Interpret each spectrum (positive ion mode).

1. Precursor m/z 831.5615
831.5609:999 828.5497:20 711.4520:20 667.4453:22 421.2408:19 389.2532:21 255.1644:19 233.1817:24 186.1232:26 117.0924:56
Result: Unassigned. tR 8.7 min.

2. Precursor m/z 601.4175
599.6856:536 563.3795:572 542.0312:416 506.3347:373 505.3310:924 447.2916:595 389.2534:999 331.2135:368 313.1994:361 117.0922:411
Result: Fragments with one fitting formula: 117.0922 C6H13O2+. tR 8.3 min.

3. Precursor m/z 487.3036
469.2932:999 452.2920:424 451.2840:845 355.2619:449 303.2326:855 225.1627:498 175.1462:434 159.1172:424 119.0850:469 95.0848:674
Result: Ion formula probably C29H43O6+. A better scan would help confirm this. tR 6.4 min.
Assigned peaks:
469.2932 = C29H41O5+ loss of H2O
452.2920 = C29H40O4+•
451.2840 = C29H39O4+ loss of 2 H2O
355.2619 = C24H35O2+
303.2326 = C20H31O2+
225.1627 = C17H21+
159.1172 = C12H15+
119.0850 = C9H11+
95.0848 = C7H11+

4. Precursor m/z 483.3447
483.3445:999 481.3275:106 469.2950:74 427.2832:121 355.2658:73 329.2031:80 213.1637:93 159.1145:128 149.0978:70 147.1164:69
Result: Ion formula probably C29H48NaO4+. A better scan would help confirm this. tR 6.6 min.

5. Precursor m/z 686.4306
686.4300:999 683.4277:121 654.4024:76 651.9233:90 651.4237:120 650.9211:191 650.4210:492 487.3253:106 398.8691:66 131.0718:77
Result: Losses from the precursor: CH4O to 654.4024. tR 7.3 min.

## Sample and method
Organism: Mus musculus
Acquired on: maXis
Study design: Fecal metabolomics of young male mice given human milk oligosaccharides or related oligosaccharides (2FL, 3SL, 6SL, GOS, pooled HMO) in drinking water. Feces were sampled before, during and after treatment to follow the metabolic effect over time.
Material: feces
Time: day of treatment: d2
Treatment: drinking water only (control)
Treatment stage: Treatment
Method: C18 reverse phase, positive ESI LC-MS/MS
